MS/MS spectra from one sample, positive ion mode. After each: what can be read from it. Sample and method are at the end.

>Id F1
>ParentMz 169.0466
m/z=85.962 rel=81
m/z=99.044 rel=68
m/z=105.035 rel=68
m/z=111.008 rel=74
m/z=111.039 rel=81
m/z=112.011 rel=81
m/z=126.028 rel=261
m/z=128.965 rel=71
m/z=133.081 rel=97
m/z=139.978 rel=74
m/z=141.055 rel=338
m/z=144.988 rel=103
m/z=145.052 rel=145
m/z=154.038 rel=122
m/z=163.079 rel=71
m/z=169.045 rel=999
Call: Tentative composition C6H10NaO4+. This scan alone may not settle the call. RT 91 s.

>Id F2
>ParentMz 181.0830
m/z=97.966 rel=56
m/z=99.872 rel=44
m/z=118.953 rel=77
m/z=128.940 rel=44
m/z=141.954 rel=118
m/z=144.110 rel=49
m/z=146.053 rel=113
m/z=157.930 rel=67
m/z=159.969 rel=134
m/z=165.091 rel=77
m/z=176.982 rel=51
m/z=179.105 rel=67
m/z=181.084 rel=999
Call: Likely inorganic or metal-containing ion. This scan alone may not settle the call. RT 66 s.

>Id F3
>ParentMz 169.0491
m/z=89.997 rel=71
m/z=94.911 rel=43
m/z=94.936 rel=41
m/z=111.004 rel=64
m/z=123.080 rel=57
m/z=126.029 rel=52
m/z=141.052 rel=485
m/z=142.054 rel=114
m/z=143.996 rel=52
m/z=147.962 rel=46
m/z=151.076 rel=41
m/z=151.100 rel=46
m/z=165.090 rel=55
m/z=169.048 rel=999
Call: Composition C8H9O4+; not identified further. This scan alone may not settle the call. RT 94 s.

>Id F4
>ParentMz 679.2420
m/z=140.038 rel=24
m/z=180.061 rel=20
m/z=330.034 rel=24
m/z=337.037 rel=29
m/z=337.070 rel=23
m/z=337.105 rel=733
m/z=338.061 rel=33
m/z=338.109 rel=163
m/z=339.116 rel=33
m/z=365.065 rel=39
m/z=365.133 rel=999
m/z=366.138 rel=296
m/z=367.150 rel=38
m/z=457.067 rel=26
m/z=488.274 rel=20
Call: Ion C35H35N8O5S+, likely [M+H]+ of C35H34N8O5S; structure open. This scan alone may not settle the call. RT 81 s.
Possible structures for C35H34N8O5S [M+H]+ (probability): [C-]#[N+]C(=Cc1cc2c(s1)-c1ccc(N(C)CCOC(=O)NCc3ccc(COc4nc(N)nc5nc[nH]c45)cc3)cc1C2(C)C)C(=O)OC 0.22 | COC(=O)C(C#N)=Cc1cc2c(s1)-c1ccc(N(C)CCOC(=O)NCc3ccc(COc4nc(N)nc5nc[nH]c45)cc3)cc1C2(C)C 0.08 | none of these 0.70

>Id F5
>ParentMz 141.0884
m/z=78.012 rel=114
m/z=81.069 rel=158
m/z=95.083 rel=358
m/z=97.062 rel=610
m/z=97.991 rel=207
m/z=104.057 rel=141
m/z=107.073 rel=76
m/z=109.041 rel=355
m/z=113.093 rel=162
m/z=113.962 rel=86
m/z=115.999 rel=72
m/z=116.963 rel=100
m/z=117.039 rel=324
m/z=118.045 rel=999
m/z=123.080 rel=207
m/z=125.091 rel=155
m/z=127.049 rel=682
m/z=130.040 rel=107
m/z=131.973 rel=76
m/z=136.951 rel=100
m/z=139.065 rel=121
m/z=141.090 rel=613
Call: Precursor loses CO to 113.093, CH2O2 to 95.083. Fragments with one fitting formula: 81.069 C6H9+. No formula scored well. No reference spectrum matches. RT 64 s.

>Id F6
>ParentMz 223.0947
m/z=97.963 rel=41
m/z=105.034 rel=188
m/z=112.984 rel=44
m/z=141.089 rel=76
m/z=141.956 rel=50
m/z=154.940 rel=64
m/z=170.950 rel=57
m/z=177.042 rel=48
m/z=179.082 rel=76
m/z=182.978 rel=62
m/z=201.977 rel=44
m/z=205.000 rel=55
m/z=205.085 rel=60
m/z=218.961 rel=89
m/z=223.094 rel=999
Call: Precursor loses H2O to 205.085. Tentative composition C10H16NaO4+. This scan alone may not settle the call. RT 84 s.

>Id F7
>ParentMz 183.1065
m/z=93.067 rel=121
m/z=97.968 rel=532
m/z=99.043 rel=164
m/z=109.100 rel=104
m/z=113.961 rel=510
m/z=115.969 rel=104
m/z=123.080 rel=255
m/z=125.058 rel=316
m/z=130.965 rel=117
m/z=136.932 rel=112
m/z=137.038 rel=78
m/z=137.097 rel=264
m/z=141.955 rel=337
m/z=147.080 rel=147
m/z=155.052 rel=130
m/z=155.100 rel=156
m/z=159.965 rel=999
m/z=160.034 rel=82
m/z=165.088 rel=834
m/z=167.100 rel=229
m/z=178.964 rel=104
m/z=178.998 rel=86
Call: Likely inorganic or metal-containing ion. This scan alone may not settle the call. RT 90 s.

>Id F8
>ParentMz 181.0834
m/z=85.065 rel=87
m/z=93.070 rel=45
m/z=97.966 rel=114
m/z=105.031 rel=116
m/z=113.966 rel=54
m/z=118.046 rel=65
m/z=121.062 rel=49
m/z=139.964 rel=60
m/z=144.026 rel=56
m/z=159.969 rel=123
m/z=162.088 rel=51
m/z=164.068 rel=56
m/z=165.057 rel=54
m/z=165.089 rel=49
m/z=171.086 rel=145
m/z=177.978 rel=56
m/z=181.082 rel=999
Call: Likely inorganic or metal-containing ion. This scan alone may not settle the call. RT 64 s.

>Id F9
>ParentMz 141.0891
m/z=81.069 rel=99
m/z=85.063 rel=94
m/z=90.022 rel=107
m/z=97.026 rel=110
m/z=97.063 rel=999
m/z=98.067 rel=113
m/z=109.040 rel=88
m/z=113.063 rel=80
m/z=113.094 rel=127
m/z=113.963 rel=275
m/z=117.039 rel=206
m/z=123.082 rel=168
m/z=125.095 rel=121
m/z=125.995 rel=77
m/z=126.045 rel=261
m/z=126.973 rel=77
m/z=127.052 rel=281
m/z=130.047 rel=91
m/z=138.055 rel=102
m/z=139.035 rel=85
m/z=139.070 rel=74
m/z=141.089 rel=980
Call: Precursor loses CO to 113.094. Fragments with one fitting formula: 81.069 C6H9+. No formula scored well. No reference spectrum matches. RT 70 s.

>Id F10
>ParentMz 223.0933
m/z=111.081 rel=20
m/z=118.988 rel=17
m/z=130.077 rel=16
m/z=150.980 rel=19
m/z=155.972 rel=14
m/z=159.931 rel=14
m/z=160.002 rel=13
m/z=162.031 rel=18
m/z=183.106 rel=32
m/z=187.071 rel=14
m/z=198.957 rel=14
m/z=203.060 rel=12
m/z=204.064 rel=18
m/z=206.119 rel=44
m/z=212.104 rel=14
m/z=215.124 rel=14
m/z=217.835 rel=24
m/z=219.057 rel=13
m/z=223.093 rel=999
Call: Precursor loses 2 H2O to 187.071. Tentative composition C10H16NaO4+. This scan alone may not settle the call. RT 93 s.

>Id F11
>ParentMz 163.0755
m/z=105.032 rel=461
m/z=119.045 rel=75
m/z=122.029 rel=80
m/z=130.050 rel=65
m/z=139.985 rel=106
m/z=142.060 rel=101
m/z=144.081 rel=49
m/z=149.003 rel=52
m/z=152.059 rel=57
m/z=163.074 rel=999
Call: Tentative composition C10H11O2+. RT 83 s.

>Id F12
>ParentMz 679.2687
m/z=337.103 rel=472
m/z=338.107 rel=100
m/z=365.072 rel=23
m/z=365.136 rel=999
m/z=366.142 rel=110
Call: Ranked ion formulas (unconfirmed): C32H43N2O14+, score 0.10. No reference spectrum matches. RT 84 s.

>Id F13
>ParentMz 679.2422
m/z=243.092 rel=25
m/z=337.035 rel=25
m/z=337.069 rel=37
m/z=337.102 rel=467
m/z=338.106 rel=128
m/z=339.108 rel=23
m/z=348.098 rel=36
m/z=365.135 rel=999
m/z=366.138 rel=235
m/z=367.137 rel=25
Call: Ion C35H35N8O5S+, likely [M+H]+ of C35H34N8O5S; structure open. This scan alone may not settle the call. RT 80 s.
Possible structures for C35H34N8O5S [M+H]+ (probability): [C-]#[N+]C(=Cc1cc2c(s1)-c1ccc(N(C)CCOC(=O)NCc3ccc(COc4nc(N)nc5nc[nH]c45)cc3)cc1C2(C)C)C(=O)OC 0.22 | COC(=O)C(C#N)=Cc1cc2c(s1)-c1ccc(N(C)CCOC(=O)NCc3ccc(COc4nc(N)nc5nc[nH]c45)cc3)cc1C2(C)C 0.08 | none of these 0.70

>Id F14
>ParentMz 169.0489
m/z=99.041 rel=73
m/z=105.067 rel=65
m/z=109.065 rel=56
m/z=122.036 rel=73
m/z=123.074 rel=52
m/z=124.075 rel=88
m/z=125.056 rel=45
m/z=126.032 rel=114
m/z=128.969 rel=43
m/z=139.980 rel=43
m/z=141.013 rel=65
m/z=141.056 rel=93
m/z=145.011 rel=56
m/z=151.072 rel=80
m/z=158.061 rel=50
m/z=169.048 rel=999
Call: Composition C8H9O4+; not identified further. This scan alone may not settle the call. RT 92 s.

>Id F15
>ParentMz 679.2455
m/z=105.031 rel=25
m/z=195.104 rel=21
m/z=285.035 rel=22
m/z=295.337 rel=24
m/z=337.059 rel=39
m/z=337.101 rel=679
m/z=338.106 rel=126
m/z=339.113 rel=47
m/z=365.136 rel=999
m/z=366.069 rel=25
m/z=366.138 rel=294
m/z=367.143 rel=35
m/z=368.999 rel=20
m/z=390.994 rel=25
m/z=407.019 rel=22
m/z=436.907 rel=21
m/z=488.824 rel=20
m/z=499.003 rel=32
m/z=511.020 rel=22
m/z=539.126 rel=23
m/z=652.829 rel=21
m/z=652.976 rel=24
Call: Tentative composition C35H35N8O5S+. This scan alone may not settle the call. RT 74 s.
Possible structures for C35H34N8O5S [M+H]+ (probability): [C-]#[N+]C(=Cc1cc2c(s1)-c1ccc(N(C)CCOC(=O)NCc3ccc(COc4nc(N)nc5nc[nH]c45)cc3)cc1C2(C)C)C(=O)OC 0.09 | COC(=O)C(C#N)=Cc1cc2c(s1)-c1ccc(N(C)CCOC(=O)NCc3ccc(COc4nc(N)nc5nc[nH]c45)cc3)cc1C2(C)C 0.04 | none of these 0.87

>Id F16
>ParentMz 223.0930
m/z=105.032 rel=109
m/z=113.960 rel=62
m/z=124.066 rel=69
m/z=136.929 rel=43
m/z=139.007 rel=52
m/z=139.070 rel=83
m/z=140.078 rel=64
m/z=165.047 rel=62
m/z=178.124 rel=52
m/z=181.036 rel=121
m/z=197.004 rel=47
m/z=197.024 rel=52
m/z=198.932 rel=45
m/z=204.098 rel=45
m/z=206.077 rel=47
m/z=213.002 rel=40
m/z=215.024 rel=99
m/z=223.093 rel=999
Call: Tentative composition C10H16NaO4+. This scan alone may not settle the call. RT 77 s.

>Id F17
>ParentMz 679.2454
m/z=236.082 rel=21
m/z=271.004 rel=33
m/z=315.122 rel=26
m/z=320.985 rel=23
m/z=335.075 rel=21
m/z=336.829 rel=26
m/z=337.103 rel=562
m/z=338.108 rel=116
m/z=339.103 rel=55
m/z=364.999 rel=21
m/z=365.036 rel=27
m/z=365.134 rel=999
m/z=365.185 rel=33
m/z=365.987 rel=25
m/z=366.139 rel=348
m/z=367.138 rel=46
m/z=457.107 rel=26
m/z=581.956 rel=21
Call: Tentative composition C35H35N8O5S+. This scan alone may not settle the call. RT 68 s.
Possible structures for C35H34N8O5S [M+H]+ (probability): [C-]#[N+]C(=Cc1cc2c(s1)-c1ccc(N(C)CCOC(=O)NCc3ccc(COc4nc(N)nc5nc[nH]c45)cc3)cc1C2(C)C)C(=O)OC 0.09 | COC(=O)C(C#N)=Cc1cc2c(s1)-c1ccc(N(C)CCOC(=O)NCc3ccc(COc4nc(N)nc5nc[nH]c45)cc3)cc1C2(C)C 0.04 | none of these 0.87

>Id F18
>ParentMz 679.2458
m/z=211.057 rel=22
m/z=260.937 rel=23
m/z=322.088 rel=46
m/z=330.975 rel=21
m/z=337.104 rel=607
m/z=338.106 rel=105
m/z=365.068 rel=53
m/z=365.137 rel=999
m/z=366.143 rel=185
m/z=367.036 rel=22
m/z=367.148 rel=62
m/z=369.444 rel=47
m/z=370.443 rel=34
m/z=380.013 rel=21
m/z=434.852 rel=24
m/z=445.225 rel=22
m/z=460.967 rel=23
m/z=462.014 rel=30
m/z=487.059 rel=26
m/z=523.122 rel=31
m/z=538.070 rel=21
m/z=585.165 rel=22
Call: Tentative composition C35H35N8O5S+. This scan alone may not settle the call. RT 65 s.
Possible structures for C35H34N8O5S [M+H]+ (probability): [C-]#[N+]C(=Cc1cc2c(s1)-c1ccc(N(C)CCOC(=O)NCc3ccc(COc4nc(N)nc5nc[nH]c45)cc3)cc1C2(C)C)C(=O)OC 0.19 | COC(=O)C(C#N)=Cc1cc2c(s1)-c1ccc(N(C)CCOC(=O)NCc3ccc(COc4nc(N)nc5nc[nH]c45)cc3)cc1C2(C)C 0.11 | none of these 0.70

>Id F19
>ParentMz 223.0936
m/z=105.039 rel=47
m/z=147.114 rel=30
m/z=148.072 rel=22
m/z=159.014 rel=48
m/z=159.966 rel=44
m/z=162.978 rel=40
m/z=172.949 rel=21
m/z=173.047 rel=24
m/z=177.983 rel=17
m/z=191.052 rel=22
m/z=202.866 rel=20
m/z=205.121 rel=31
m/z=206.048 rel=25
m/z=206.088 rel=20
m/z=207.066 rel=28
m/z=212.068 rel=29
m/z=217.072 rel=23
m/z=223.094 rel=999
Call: Tentative composition C10H16NaO4+. This scan alone may not settle the call. RT 92 s.

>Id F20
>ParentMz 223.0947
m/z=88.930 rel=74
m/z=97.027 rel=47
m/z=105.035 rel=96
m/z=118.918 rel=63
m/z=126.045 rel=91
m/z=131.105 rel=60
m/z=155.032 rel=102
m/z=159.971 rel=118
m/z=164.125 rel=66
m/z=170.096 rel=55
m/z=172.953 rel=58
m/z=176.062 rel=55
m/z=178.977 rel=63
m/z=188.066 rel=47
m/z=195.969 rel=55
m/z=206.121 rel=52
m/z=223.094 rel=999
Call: Precursor loses C5H8 to 155.032. Tentative composition C10H16NaO4+. This scan alone may not settle the call. RT 85 s.

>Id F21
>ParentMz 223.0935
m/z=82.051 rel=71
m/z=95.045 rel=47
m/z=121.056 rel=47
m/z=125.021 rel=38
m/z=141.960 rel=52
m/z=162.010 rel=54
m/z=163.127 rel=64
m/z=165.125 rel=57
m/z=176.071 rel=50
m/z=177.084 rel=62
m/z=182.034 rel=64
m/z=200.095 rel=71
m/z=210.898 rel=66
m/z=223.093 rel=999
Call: Tentative composition C10H16NaO4+. This scan alone may not settle the call. RT 82 s.

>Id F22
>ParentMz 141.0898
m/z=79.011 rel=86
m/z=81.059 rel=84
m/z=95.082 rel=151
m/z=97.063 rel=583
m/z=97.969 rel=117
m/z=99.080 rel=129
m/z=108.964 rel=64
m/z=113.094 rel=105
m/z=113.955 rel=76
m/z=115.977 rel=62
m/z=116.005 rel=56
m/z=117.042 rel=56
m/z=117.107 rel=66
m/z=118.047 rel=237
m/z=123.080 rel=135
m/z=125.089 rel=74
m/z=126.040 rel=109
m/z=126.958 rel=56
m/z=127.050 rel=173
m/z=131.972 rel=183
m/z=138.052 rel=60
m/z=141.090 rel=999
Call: Precursor loses H2O to 123.080, CO to 113.094, C2H2O to 99.080. No formula scored well. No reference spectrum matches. RT 68 s.

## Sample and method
Species: Homo sapiens
Acquired on: maXis
Study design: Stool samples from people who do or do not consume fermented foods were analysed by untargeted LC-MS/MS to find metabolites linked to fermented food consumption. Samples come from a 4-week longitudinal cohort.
This injection: material: feces
Data set: Danone fermentation study
Repository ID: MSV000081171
